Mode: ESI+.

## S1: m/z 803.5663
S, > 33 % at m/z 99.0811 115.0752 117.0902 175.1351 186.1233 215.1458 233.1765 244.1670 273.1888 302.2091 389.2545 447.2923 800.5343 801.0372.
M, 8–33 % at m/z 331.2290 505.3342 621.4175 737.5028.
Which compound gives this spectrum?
By mass alone: 99.0811 C6H11O+. Retention 8.8 min.

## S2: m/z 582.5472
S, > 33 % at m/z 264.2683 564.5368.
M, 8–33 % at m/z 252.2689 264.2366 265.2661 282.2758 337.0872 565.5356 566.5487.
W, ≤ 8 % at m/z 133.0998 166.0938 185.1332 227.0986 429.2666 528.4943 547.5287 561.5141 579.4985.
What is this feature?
Tentatively the lipid Cer 36:1;O3 (C36H71NO4, [M+H]+). A better scan would help confirm this. Retention 8.8 min.
Peak formulas, by exact mass: m/z 185.1332 C14H17+; m/z 252.2689 C17H34N+; m/z 264.2683 C18H34N+; m/z 564.5368 C36H70NO3+ (H2O lost)

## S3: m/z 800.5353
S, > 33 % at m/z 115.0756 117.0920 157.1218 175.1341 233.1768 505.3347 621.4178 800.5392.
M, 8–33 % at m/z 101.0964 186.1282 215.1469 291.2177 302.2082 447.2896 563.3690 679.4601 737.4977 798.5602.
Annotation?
By mass alone: 115.0756 C6H11O2+, 101.0964 C6H13O+. Retention 8.8 min.

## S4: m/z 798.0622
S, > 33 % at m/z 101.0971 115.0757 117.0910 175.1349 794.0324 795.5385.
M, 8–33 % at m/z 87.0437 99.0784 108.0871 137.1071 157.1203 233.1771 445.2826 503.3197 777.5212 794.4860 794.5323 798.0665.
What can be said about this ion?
By mass alone: 137.1071 C8H13N2+, 115.0757 C6H11O2+, 87.0437 C4H7O2+. Retention 8.8 min.

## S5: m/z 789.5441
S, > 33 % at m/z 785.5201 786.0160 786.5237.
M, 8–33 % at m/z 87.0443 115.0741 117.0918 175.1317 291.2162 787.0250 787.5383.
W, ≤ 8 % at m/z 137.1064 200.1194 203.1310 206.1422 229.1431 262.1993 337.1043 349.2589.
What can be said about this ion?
By mass alone: 117.0918 C6H13O2+, 87.0443 C4H7O2+. Retention 8.8 min.

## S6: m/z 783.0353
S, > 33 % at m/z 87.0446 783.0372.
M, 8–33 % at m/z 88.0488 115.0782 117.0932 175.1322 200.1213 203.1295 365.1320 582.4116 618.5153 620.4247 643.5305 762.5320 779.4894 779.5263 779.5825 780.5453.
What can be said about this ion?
By mass alone: 87.0446 C4H7O2+. Retention 8.8 min.

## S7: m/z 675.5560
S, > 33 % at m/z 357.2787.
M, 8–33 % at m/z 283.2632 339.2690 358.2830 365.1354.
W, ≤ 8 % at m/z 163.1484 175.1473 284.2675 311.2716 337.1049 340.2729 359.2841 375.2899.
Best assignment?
Likely formula C42H74O6 ([M+H]+, ion C42H75O6+). Retention 8.9 min.
Candidates for C42H74O6 [M+H]+, with the chance of each: 8% CCCCCCC(O)CCCCCCCCCCC(=O)OC1CCC2(C)C(CCC3C2CC(O)C2(C)C(C(C)CCC(=O)O)CCC32)C1 (in silico); 6% CCCCCCC(O)CCCCCCCCCCC(=O)OC1CCC2(C)C(C1)CC(O)C1C2CCC2(C)C(C(C)CCC(=O)O)CCC12 (in silico); 86% none of these
Peak formulas, by exact mass: m/z 283.2632 C18H35O2+; m/z 339.2690 C24H35O+; m/z 357.2787 C24H37O2+; m/z 375.2899 C24H39O3+

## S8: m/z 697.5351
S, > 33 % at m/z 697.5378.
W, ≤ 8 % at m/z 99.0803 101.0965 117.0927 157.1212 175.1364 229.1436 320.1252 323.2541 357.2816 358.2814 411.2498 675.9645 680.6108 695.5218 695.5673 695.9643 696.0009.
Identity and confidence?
Best ion formula, uncertain: C42H74NaO6+. Another ion of the same compound would help confirm this. Retention 8.9 min.

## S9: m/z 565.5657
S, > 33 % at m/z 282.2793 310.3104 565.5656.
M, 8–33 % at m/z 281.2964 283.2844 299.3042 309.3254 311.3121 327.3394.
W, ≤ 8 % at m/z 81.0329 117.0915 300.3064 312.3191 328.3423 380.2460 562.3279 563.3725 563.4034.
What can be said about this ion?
[M+H]+ of C36H72N2O2; probably N-[2-(hexadecanoylamino)ethyl]octadecanamide, CCCCCCCCCCCCCCCCCC(=O)NCCNC(=O)CCCCCCCCCCCCCCC or a near isomer. A better scan would help confirm this. Retention 8.9 min.
Candidates for C36H72N2O2 [M+H]+, with the chance of each: 71% N-[2-(hexadecanoylamino)ethyl]octadecanamide, CCCCCCCCCCCCCCCCCC(=O)NCCNC(=O)CCCCCCCCCCCCCCC; 29% none of these
Peak formulas, by exact mass: m/z 81.0329 C5H5O+; m/z 281.2964 C18H37N2+; m/z 282.2793 C18H36NO+; m/z 309.3254 C20H41N2+; m/z 310.3104 C20H40NO+; m/z 565.5656 C36H73N2O2+ precursor

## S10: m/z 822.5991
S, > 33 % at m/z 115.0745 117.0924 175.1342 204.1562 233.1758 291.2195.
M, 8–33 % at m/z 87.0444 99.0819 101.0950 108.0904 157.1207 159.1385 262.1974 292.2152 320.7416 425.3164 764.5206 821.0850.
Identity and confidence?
By mass alone: 159.1385 C9H19O2+, 87.0444 C4H7O2+. Retention 8.9 min.

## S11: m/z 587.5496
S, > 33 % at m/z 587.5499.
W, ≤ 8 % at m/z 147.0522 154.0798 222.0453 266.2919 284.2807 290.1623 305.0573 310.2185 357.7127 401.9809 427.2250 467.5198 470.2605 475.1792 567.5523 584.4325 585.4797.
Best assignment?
Best ion formula, uncertain: C36H72N2NaO2+. Another ion of the same compound would help confirm this. Retention 8.9 min.

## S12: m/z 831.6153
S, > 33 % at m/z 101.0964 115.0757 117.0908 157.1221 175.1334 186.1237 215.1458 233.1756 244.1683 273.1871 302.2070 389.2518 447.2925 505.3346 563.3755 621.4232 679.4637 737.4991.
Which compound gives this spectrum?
By mass alone: 115.0757 C6H11O2+, 101.0964 C6H13O+. Retention 9.0 min.

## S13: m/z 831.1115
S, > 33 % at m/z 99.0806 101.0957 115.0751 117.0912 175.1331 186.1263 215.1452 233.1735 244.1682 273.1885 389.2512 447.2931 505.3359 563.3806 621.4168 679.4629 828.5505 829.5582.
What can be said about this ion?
By mass alone: 117.0912 C6H13O2+, 99.0806 C6H11O+. Retention 9.0 min.

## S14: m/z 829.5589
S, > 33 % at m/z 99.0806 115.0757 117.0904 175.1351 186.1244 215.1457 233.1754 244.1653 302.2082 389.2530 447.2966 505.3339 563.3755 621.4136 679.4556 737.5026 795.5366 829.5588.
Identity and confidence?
By mass alone: 115.0757 C6H11O2+, 99.0806 C6H11O+. Retention 9.0 min.

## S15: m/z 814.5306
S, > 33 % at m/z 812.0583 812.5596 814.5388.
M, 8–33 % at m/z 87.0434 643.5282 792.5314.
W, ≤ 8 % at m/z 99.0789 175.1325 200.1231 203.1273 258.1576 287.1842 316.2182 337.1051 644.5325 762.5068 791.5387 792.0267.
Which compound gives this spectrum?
By mass alone: 87.0434 C4H7O2+. Retention 9.0 min.

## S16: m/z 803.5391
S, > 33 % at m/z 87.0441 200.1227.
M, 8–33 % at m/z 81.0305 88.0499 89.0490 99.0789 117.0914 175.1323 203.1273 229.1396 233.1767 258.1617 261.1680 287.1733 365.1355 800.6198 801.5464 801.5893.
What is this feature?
Best ion formula, uncertain: C48H76NaO8+. A better scan would help confirm this. Retention 9.0 min.

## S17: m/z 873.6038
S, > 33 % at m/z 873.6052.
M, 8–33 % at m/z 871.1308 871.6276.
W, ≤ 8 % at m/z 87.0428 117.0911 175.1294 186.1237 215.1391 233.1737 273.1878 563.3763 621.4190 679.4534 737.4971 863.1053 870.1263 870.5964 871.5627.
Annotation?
By mass alone: 117.0911 C6H13O2+. Retention 9.1 min.

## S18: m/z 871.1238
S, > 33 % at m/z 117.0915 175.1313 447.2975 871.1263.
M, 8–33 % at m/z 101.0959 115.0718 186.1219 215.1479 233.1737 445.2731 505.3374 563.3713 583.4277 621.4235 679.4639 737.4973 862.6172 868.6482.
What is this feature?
By mass alone: 117.0915 C6H13O2+. Retention 9.1 min.

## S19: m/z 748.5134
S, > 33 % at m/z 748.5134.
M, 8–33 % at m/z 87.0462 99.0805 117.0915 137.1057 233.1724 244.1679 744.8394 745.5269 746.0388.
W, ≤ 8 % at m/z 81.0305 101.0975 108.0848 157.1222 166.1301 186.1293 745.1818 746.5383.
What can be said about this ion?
By mass alone: 117.0915 C6H13O2+, 99.0805 C6H11O+. Retention 9.1 min.

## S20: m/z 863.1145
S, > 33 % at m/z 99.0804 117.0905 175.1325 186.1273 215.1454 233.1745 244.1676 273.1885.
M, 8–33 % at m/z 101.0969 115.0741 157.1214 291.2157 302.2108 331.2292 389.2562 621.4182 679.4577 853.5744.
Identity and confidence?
By mass alone: 101.0969 C6H13O+. Retention 9.1 min.

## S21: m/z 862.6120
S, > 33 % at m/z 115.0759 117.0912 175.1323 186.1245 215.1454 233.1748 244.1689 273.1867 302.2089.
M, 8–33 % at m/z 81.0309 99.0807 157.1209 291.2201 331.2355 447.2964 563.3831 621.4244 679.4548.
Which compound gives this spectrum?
By mass alone: 117.0912 C6H13O2+, 115.0759 C6H11O2+, 99.0807 C6H11O+. Retention 9.1 min.

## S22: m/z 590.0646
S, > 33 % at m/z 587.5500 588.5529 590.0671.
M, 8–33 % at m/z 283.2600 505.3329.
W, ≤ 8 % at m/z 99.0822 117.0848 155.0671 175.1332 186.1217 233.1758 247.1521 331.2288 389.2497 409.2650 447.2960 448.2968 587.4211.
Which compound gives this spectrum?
Likely inorganic or metal-containing ion. Retention 9.1 min.

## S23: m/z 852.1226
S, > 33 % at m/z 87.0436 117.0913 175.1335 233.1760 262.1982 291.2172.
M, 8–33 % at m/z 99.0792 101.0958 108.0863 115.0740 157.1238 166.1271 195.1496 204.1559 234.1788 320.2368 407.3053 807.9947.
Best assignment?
By mass alone: 117.0913 C6H13O2+, 87.0436 C4H7O2+. Retention 9.1 min.

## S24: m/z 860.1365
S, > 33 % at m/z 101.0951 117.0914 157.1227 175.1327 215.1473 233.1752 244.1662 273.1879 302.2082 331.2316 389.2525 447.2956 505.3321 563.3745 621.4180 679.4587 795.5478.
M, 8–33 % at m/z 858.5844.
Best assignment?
By mass alone: 157.1227 C9H17O2+, 117.0914 C6H13O2+. Retention 9.1 min.

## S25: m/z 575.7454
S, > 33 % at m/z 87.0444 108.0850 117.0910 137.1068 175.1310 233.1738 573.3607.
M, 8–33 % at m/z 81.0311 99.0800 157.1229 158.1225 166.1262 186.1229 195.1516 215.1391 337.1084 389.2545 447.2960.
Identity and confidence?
By mass alone: 157.1229 C9H17O2+, 137.1068 C8H13N2+, 87.0444 C4H7O2+. Retention 9.1 min.

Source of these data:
Source: Homo sapiens
Acquired on: maXis
Material: feces
Study: Danone fermentation study
Tags: fecal, fermentation, fermented foods
Accession: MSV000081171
